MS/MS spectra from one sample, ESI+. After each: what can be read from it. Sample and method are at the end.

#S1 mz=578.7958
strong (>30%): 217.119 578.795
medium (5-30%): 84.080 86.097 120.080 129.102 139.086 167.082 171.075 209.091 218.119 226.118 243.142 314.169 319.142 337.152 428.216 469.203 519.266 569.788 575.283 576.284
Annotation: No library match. No formula scored well. Low-mass fragments fit 86.097 C5H12N+, 84.080 C5H10N+. Retention time: 2.2 min.

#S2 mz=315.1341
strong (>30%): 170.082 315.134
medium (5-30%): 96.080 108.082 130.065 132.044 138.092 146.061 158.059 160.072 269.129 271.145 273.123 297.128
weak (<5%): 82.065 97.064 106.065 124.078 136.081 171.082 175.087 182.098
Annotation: Likely formula C17H18N2O4 ([M+H]+, ion C17H19N2O4+). Estimated probability 0.84. Retention time: 2.6 min.

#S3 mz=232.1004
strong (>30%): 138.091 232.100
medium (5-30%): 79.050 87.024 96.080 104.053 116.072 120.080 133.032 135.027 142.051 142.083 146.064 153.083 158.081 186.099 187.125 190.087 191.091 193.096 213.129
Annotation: Likely formula C10H17NO3S ([M+H]+, ion C10H18NO3S+). Estimated probability 0.74. Retention time: 2.8 min.
Possible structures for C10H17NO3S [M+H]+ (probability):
- 4-methylsulfanyl-2-(pent-4-enoylamino)butanoic acid, C=CCCC(=O)NC(CCSC)C(=O)O, p=0.11
- CSCCC(NC(=O)CC1CC1)C(=O)O, p=0.07
- 2-(3-methylbut-2-enoylamino)-4-methylsulfanylbutanoic acid, CSCCC(NC(=O)C=C(C)C)C(=O)O, p=0.05
- CCC=CC(=O)NC(CCSC)C(=O)O (in silico), p=0.04
- 2-(cyclobutanecarbonylamino)-4-methylsulfanylbutanoic acid, CSCCC(NC(=O)C1CCC1)C(=O)O (in silico), p=0.03
- other, p=0.70

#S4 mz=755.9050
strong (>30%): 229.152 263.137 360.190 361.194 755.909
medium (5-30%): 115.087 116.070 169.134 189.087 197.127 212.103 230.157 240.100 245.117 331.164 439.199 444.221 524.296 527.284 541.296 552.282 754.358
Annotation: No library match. No formula scored well. Low-mass fragments fit 169.134 C9H17N2O+, 116.070 C5H10NO2+, 115.087 C5H11N2O+. Retention time: 2.9 min.

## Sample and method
Source given for the study: Homo sapiens
Instrument: maXis
Sample metadata: setting: aerobic; medium: brain heart infusion broth; extract: SPE, 100% methanol elution; method: C18 reverse phase, positive ESI, maXis Impact HD; strain: Escherichia coli 83972 (Serotype ON:KN); material: culture supernatant
Study: HMP cultures full set
Keywords: bacteria, cultures, gut
